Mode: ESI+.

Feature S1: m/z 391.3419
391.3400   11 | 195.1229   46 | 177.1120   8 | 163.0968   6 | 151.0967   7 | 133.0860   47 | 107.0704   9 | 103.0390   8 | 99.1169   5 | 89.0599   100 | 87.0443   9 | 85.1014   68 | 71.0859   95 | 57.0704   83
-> Tentatively 2-[2-[2-(2-tetradecoxyethoxy)ethoxy]ethoxy]ethanol, CCCCCCCCCCCCCCOCCOCCOCCOCCO or a related isomer (C22H46O5, [M+H]+). Class: Organooxygen compounds. RT 6.1 min.
Chance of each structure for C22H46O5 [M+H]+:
2-[2-[2-(2-tetradecoxyethoxy)ethoxy]ethoxy]ethanol, CCCCCCCCCCCCCCOCCOCCOCCOCCO (0.64)
none of these (0.36)
Annotated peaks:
57.0704 C4H9+
71.0859 C5H11+
85.1014 C6H13+
87.0443 C4H7O2+
99.1169 C7H15+
103.0390 C4H7O3+
107.0704 C4H11O3+
151.0967 C6H15O4+
163.0968 C7H15O4+
195.1229 C8H19O5+
391.3400 C22H47O5+ (precursor)

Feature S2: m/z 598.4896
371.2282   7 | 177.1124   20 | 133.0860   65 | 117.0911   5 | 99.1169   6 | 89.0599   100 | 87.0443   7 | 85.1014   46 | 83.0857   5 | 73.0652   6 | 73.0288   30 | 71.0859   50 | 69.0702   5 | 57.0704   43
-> Tentatively CCCCCCCCCCCCCCCOCCOCCOCCOCCOCCOCCOCCOCCO or a related isomer (C31H64O9, [M+NH4]+). RT 6.2 min.
Chance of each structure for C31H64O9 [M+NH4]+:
CCCCCCCCCCCCCCCOCCOCCOCCOCCOCCOCCOCCOCCO (0.65)
none of these (0.35)
Annotated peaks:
57.0704 C4H9+
69.0702 C5H9+
71.0859 C5H11+
73.0288 C3H5O2+
73.0652 C4H9O+
83.0857 C6H11+
85.1014 C6H13+
87.0443 C4H7O2+
99.1169 C7H15+
117.0911 C6H13O2+
371.2282 C16H35O9+

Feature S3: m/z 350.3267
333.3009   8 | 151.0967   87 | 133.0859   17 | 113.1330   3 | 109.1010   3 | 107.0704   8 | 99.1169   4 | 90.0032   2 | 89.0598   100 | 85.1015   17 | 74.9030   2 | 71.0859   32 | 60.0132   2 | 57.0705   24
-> Tentatively 2-[2-(2-tridecoxyethoxy)ethoxy]ethanol, CCCCCCCCCCCCCOCCOCCOCCO or a related isomer (C19H40O4, [M+NH4]+). Class: Organooxygen compounds. RT 6.1 min.
Chance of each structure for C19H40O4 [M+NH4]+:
2-[2-(2-tridecoxyethoxy)ethoxy]ethanol, CCCCCCCCCCCCCOCCOCCOCCO (0.59)
2-[2-[2-(11-methyldodecoxy)ethoxy]ethoxy]ethanol, CC(C)CCCCCCCCCCOCCOCCOCCO (0.07)
none of these (0.34)
Annotated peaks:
57.0705 C4H9+
71.0859 C5H11+
85.1015 C6H13+
99.1169 C7H15+
107.0704 C4H11O3+
151.0967 C6H15O4+
333.3009 C19H41O4+

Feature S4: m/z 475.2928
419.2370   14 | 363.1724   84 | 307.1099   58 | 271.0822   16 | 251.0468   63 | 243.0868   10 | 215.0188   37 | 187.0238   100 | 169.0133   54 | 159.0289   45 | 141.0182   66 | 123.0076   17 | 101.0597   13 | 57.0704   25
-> Low-mass fragments fit 159.0289 C6H7O5+, 141.0182 C6H5O4+, 101.0597 C5H9O2+, 57.0704 C4H9+. RT 6.1 min.

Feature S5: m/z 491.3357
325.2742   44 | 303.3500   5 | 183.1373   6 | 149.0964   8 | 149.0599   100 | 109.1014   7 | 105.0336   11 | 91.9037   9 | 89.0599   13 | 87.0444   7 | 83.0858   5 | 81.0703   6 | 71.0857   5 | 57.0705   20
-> Low-mass fragments fit 149.0964 C10H13O+, 109.1014 C8H13+, 89.0599 C4H9O2+, 87.0444 C4H7O2+, 83.0858 C6H11+, 81.0703 C6H9+, 71.0857 C5H11+. Tentative formulas, best first: C29H47O6+ 0.23. RT 6.1 min.

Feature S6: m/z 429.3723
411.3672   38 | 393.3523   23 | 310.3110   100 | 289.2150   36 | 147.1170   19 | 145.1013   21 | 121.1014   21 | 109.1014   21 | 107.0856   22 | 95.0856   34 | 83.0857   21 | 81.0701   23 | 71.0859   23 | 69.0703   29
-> Composition C29H49O2+; not identified further. A better scan would help confirm this. RT 6.1 min.
Chance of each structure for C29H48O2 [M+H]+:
1alpha-Hydroxyvitamin D5, C=C1C(=CC=C2CCCC3(C)C2CCC3C(C)CCC(CC)C(C)C)CC(O)CC1O (0.06)
CCC(CCC(C)C1CCC2C3C(C=O)=C4CC(O)CCC4(C)C3CCC12C)C(C)C (0.06)
CCC(CCC(C)C1CCC2C3CCC45OC4C(=O)CCC5(C)C3CCC12C)C(C)C (0.03)
CCC(CCC(C)C1CCC2C3CC(=O)C4(O)CC=CCC4(C)C3CCC12C)C(C)C (0.03)
CCC(CCC(C)C1CCC2C3=CC4OC45CC(O)CCC5(C)C3CCC21C)C(C)C (0.03)
none of these (0.79)
Annotated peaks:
69.0703 C5H9+
71.0859 C5H11+
81.0701 C6H9+
83.0857 C6H11+
95.0856 C7H11+
107.0856 C8H11+
109.1014 C8H13+
121.1014 C9H13+
145.1013 C11H13+
147.1170 C11H15+
393.3523 C29H45+

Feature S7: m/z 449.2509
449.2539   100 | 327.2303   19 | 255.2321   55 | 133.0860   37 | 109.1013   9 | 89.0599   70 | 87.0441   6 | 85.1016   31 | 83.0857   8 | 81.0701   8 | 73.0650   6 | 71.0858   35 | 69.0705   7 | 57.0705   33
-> Likely formula C23H38O7 ([M+Na]+, ion C23H38NaO7+). Another ion of the same compound would help confirm this. RT 6.2 min.
Annotated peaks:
57.0705 C4H9+
69.0705 C5H9+
71.0858 C5H11+
73.0650 C4H9O+
81.0701 C6H9+
83.0857 C6H11+
85.1016 C6H13+
87.0441 C4H7O2+
89.0599 C4H9O2+
109.1013 C8H13+
133.0860 C6H13O3+
255.2321 C16H31O2+
327.2303 C20H32NaO2+
449.2539 C23H38NaO7+ (precursor)

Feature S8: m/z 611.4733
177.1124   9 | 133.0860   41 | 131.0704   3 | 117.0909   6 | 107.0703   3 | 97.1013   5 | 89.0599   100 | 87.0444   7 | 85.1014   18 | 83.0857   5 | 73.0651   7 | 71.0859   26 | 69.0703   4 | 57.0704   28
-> Tentatively CCCCCCCCCCCCCCOCCOCCOCCOCCOCCOCCOCCOCCOCCO or a related isomer (C32H66O10, [M+H]+). RT 6.4 min.
Chance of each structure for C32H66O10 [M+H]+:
CCCCCCCCCCCCCCOCCOCCOCCOCCOCCOCCOCCOCCOCCO (0.56)
none of these (0.44)
Annotated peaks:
57.0704 C4H9+
71.0859 C5H11+
73.0651 C4H9O+
83.0857 C6H11+
85.1014 C6H13+
87.0444 C4H7O2+
89.0599 C4H9O2+
97.1013 C7H13+
117.0909 C6H13O2+
133.0860 C6H13O3+
177.1124 C8H17O4+

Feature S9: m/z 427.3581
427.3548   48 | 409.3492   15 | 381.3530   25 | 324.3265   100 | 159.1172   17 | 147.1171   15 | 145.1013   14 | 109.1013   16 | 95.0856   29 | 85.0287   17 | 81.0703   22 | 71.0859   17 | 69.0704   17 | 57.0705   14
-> Composition C29H47O2+; not identified further. A better scan would help confirm this. RT 6.1 min.
Annotated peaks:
57.0705 C4H9+
69.0704 C5H9+
71.0859 C5H11+
81.0703 C6H9+
85.0287 C4H5O2+
95.0856 C7H11+
109.1013 C8H13+
145.1013 C11H13+
147.1171 C11H15+
159.1172 C12H15+
381.3530 C28H45+
427.3548 C29H47O2+ (precursor)

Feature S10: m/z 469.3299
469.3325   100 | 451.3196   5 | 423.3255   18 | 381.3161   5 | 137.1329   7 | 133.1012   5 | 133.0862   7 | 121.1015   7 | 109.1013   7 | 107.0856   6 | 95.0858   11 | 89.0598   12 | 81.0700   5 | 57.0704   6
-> Neutral losses: H2O to 451.3196, CH2O2 to 423.3255. Low-mass fragments fit 137.1329 C10H17+, 133.1012 C10H13+, 133.0862 C6H13O3+, 121.1015 C9H13+, 109.1013 C8H13+, 107.0856 C8H11+, 95.0858 C7H11+, 89.0598 C4H9O2+, 81.0700 C6H9+, 57.0704 C4H9+. Possible markers: 133.0862 (polyethylene glycol unit), 89.0598 (polyethylene glycol unit). RT 6.2 min.

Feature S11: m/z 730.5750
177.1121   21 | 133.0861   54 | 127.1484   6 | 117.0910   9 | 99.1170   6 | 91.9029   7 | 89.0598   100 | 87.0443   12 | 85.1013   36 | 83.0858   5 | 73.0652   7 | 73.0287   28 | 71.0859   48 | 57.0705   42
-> Low-mass fragments fit 133.0861 C6H13O3+, 127.1484 C9H19+, 117.0910 C6H13O2+, 99.1170 C7H15+, 89.0598 C4H9O2+, 87.0443 C4H7O2+, 85.1013 C6H13+, 83.0858 C6H11+, 73.0652 C4H9O+, 73.0287 C3H5O2+, 71.0859 C5H11+. Possible markers: 133.0861 (polyethylene glycol unit), 89.0598 (polyethylene glycol unit). RT 6.2 min.

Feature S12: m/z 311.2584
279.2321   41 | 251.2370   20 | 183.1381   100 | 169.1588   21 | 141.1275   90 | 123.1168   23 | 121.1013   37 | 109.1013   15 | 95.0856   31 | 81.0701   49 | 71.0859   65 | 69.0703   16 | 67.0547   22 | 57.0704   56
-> Likely formula C19H34O3 ([M+H]+, ion C19H35O3+). RT 6.4 min.
Annotated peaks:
57.0704 C4H9+
67.0547 C5H7+
69.0703 C5H9+
71.0859 C5H11+
81.0701 C6H9+
95.0856 C7H11+
109.1013 C8H13+
121.1013 C9H13+
123.1168 C9H15+
141.1275 C9H17O+
169.1588 C11H21O+
183.1381 C11H19O2+
251.2370 C17H31O+
279.2321 C18H31O2+

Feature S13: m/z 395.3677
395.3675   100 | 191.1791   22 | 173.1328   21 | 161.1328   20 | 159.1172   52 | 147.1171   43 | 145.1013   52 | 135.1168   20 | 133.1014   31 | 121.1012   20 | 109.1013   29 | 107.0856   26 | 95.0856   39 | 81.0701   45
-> Likely formula C29H50O2 ([M+H-2H2O]+, ion C29H47+). RT 6.4 min.
Annotated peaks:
81.0701 C6H9+
95.0856 C7H11+
107.0856 C8H11+
109.1013 C8H13+
121.1012 C9H13+
133.1014 C10H13+
135.1168 C10H15+
145.1013 C11H13+
147.1171 C11H15+
159.1172 C12H15+
161.1328 C12H17+
173.1328 C13H17+
191.1791 C14H23+
395.3675 C29H47+ (precursor)

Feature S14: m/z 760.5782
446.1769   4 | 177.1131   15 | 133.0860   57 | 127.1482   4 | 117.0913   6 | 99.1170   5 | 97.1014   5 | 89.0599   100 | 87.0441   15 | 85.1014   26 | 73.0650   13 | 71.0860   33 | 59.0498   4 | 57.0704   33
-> Tentatively CCCCCCCCCCCCCCOCCOCCOCCOCCOCCOCCOCCOCCOCCOCCOCCOCCO or a related isomer (C38H78O13, [M+NH4]+). RT 6.2 min.
Chance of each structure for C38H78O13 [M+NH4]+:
CCCCCCCCCCCCCCOCCOCCOCCOCCOCCOCCOCCOCCOCCOCCOCCOCCO (0.52)
none of these (0.48)
Annotated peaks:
57.0704 C4H9+
59.0498 C3H7O+
71.0860 C5H11+
73.0650 C4H9O+
85.1014 C6H13+
87.0441 C4H7O2+
89.0599 C4H9O2+
97.1014 C7H13+
99.1170 C7H15+
117.0913 C6H13O2+
133.0860 C6H13O3+
177.1131 C8H17O4+

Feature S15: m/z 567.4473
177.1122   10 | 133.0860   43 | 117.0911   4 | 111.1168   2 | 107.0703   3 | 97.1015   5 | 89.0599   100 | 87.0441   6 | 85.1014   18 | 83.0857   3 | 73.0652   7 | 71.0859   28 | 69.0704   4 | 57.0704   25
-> Tentatively CCCCCCCCCCCCCCOCCOCCOCCOCCOCCOCCOCCOCCO or a related isomer (C30H62O9, [M+H]+). RT 6.4 min.
Chance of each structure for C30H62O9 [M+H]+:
CCCCCCCCCCCCCCOCCOCCOCCOCCOCCOCCOCCOCCO (0.52)
none of these (0.48)
Annotated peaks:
57.0704 C4H9+
71.0859 C5H11+
73.0652 C4H9O+
85.1014 C6H13+
87.0441 C4H7O2+
89.0599 C4H9O2+
97.1015 C7H13+
117.0911 C6H13O2+
133.0860 C6H13O3+
177.1122 C8H17O4+

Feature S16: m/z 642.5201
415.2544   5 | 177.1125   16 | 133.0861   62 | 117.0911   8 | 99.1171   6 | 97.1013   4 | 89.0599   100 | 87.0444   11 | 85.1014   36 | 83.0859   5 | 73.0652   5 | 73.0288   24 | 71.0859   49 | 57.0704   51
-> Low-mass fragments fit 133.0861 C6H13O3+, 117.0911 C6H13O2+, 99.1171 C7H15+, 89.0599 C4H9O2+, 87.0444 C4H7O2+, 85.1014 C6H13+, 73.0652 C4H9O+, 73.0288 C3H5O2+, 71.0859 C5H11+, 57.0704 C4H9+. Possible markers: 133.0861 (polyethylene glycol unit), 89.0599 (polyethylene glycol unit). RT 6.2 min.

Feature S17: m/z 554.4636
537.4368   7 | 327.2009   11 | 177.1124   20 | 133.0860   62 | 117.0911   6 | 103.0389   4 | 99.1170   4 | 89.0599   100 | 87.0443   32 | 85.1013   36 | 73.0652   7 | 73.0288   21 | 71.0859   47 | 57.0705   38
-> Tentatively CCCCCCCCCCCCCCCOCCOCCOCCOCCOCCOCCOCCO or a related isomer (C29H60O8, [M+NH4]+). Class: Organooxygen compounds. RT 6.3 min.
Chance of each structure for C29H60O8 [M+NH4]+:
CCCCCCCCCCCCCCCOCCOCCOCCOCCOCCOCCOCCO (0.64)
none of these (0.36)
Annotated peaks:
57.0705 C4H9+
71.0859 C5H11+
73.0288 C3H5O2+
73.0652 C4H9O+
85.1013 C6H13+
87.0443 C4H7O2+
99.1170 C7H15+
103.0389 C4H7O3+
117.0911 C6H13O2+
327.2009 C14H31O8+
537.4368 C29H61O8+

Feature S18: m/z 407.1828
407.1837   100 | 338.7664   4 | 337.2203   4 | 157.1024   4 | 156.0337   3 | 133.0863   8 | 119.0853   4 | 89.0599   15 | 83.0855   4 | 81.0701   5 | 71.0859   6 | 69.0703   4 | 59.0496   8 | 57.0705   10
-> Ion formula probably C23H28NaO5+. A better scan would help confirm this. RT 6.1 min.
Annotated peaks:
57.0705 C4H9+
59.0496 C3H7O+
69.0703 C5H9+
71.0859 C5H11+
81.0701 C6H9+
83.0855 C6H11+
119.0853 C9H11+
407.1837 C23H28NaO5+ (precursor)

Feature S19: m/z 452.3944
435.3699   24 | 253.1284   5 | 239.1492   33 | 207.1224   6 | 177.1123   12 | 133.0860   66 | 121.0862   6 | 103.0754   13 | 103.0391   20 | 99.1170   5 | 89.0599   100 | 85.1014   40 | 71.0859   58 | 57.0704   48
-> Tentatively CCCCCCCCCCCCCCOCCOCCOCCOCCOCCO or a related isomer (C24H50O6, [M+NH4]+). Class: Organooxygen compounds. RT 6.1 min.
Chance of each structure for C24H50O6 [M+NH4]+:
CCCCCCCCCCCCCCOCCOCCOCCOCCOCCO (0.56)
none of these (0.44)
Annotated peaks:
57.0704 C4H9+
71.0859 C5H11+
85.1014 C6H13+
99.1170 C7H15+
103.0391 C4H7O3+
103.0754 C5H11O2+
121.0862 C5H13O3+
207.1224 C9H19O5+
239.1492 C10H23O6+

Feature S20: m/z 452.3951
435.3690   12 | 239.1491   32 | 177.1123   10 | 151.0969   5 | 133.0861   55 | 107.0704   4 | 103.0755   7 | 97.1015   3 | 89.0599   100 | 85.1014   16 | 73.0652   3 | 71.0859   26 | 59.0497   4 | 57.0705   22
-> Likely CCCCCCCCCCCCCCOCCOCCOCCOCCOCCO or a close isomer (C24H50O6, [M+NH4]+). RT 6.4 min.
Chance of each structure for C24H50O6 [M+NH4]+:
CCCCCCCCCCCCCCOCCOCCOCCOCCOCCO (0.73)
none of these (0.27)
Annotated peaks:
57.0705 C4H9+
71.0859 C5H11+
85.1014 C6H13+
103.0755 C5H11O2+
151.0969 C6H15O4+
239.1491 C10H23O6+
435.3690 C24H51O6+

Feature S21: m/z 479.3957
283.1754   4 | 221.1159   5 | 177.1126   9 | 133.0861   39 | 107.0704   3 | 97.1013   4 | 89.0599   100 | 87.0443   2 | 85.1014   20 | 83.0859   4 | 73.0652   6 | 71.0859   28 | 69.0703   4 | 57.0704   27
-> Tentatively 3,6,9,12,15,18-Hexaoxadotriacontan-1-ol, CCCCCCCCCCCCCCOCCOCCOCCOCCOCCOCCO or a related isomer (C26H54O7, [M+H]+). RT 6.4 min.
Chance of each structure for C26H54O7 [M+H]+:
3,6,9,12,15,18-Hexaoxadotriacontan-1-ol, CCCCCCCCCCCCCCOCCOCCOCCOCCOCCOCCO (0.67)
none of these (0.33)
Annotated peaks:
57.0704 C4H9+
71.0859 C5H11+
73.0652 C4H9O+
85.1014 C6H13+
283.1754 C12H27O7+

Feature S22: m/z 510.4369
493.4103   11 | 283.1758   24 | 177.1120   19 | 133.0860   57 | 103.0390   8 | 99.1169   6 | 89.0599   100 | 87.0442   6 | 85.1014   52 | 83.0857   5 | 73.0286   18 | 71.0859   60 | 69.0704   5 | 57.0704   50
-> Tentatively CCCCCCCCCCCCCCCOCCOCCOCCOCCOCCOCCO or a related isomer (C27H56O7, [M+NH4]+). Class: Organooxygen compounds. RT 6.2 min.
Chance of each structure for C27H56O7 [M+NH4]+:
CCCCCCCCCCCCCCCOCCOCCOCCOCCOCCOCCO (0.36)
CCCCCCCCCCCCOCCOCCOCCOCCOCCOCCOC(C)C (0.05)
none of these (0.59)
Annotated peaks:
57.0704 C4H9+
69.0704 C5H9+
71.0859 C5H11+
73.0286 C3H5O2+
83.0857 C6H11+
85.1014 C6H13+
87.0442 C4H7O2+
99.1169 C7H15+
103.0390 C4H7O3+
283.1758 C12H27O7+
493.4103 C27H57O7+

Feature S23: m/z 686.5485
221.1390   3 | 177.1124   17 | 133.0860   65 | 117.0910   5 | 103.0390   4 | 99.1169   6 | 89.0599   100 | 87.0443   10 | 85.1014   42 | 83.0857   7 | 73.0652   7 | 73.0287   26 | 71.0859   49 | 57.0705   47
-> Low-mass fragments fit 133.0860 C6H13O3+, 117.0910 C6H13O2+, 99.1169 C7H15+, 89.0599 C4H9O2+, 87.0443 C4H7O2+, 85.1014 C6H13+, 83.0857 C6H11+, 73.0652 C4H9O+, 73.0287 C3H5O2+, 71.0859 C5H11+. Possible markers: 133.0860 (polyethylene glycol unit), 89.0599 (polyethylene glycol unit). RT 6.2 min.

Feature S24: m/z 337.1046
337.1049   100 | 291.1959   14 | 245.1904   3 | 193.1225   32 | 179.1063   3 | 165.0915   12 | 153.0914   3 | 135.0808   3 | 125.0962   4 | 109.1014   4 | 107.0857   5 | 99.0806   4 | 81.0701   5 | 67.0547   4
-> Ion formula probably C18H18NaO5+. RT 6.1 min.

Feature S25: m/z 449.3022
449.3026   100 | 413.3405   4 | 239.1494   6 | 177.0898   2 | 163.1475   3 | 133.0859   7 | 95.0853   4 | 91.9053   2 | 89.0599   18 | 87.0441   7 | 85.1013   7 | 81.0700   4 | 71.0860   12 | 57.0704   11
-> Likely formula C28H42O3 ([M+Na]+, ion C28H42NaO3+). Another ion of the same compound would help confirm this. RT 6.4 min.
Annotated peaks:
57.0704 C4H9+
71.0860 C5H11+
81.0700 C6H9+
85.1013 C6H13+
87.0441 C4H7O2+
95.0853 C7H11+
163.1475 C12H19+
449.3026 C28H42NaO3+ (precursor)

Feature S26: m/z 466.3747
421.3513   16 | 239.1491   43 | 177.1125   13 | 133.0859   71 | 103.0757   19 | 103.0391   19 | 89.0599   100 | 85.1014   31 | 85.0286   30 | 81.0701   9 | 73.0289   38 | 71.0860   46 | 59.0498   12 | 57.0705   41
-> Likely formula C24H48O7 ([M+NH4]+, ion C24H52NO7+). RT 6.4 min.
Chance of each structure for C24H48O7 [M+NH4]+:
CCCCCCCCCCCCCC(=O)OCCOCCOCCOCCOCCO (0.07)
CCCCCCCCCCCCCOCCOCCOCCOCCOCCOC=O (in silico) (0.07)
CCCCCCCCCCCCOCCOCCOCCOCCOCCOC(C)=O (0.04)
none of these (0.82)
Annotated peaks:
57.0705 C4H9+
59.0498 C3H7O+
71.0860 C5H11+
73.0289 C3H5O2+
81.0701 C6H9+
85.0286 C4H5O2+
85.1014 C6H13+
103.0391 C4H7O3+
103.0757 C5H11O2+
239.1491 C10H23O6+

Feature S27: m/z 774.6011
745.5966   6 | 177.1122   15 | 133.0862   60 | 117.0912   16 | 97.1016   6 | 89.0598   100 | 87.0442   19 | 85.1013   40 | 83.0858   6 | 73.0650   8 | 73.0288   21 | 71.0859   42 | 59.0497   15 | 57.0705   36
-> Low-mass fragments fit 133.0862 C6H13O3+, 117.0912 C6H13O2+, 97.1016 C7H13+, 89.0598 C4H9O2+, 87.0442 C4H7O2+, 85.1013 C6H13+, 83.0858 C6H11+, 73.0650 C4H9O+, 73.0288 C3H5O2+, 71.0859 C5H11+, 59.0497 C3H7O+. Possible markers: 133.0862 (polyethylene glycol unit), 89.0598 (polyethylene glycol unit). RT 6.1 min.

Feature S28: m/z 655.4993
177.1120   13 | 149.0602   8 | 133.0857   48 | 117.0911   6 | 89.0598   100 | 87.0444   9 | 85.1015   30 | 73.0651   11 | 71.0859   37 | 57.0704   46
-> Tentatively CCCCCCCCCCCCCCOCCOCCOCCOCCOCCOCCOCCOCCOCCOCCO or a related isomer (C34H70O11, [M+H]+). RT 6.2 min.
Chance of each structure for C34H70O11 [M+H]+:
CCCCCCCCCCCCCCOCCOCCOCCOCCOCCOCCOCCOCCOCCOCCO (0.68)
none of these (0.32)
Annotated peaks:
57.0704 C4H9+
71.0859 C5H11+
73.0651 C4H9O+
85.1015 C6H13+
87.0444 C4H7O2+
89.0598 C4H9O2+
117.0911 C6H13O2+
133.0857 C6H13O3+
149.0602 C9H9O2+
177.1120 C8H17O4+

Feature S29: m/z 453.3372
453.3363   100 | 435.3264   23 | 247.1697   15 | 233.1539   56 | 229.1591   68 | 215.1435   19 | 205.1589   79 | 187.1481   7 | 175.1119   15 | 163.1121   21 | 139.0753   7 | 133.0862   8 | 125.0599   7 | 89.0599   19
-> Composition C30H45O3+; not identified further. A better scan would help confirm this. RT 6.2 min.
Annotated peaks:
125.0599 C7H9O2+
139.0753 C8H11O2+
163.1121 C11H15O+
175.1119 C12H15O+
187.1481 C14H19+
205.1589 C14H21O+
215.1435 C15H19O+
229.1591 C16H21O+
233.1539 C15H21O2+
247.1697 C16H23O2+
435.3264 C30H43O2+
453.3363 C30H45O3+ (precursor)

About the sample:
Source: Homo sapiens
MS platform: Q Exactive
This injection: method: C18 reverse phase, positive ESI, Q Exactive; clinical group: Staphylococcus aureus device infection; treatment: bacteriophage therapy with antibiotics; extract: ethanol-water (1:1); time: day 1; material: skin swab
Dataset: Bacteriophage
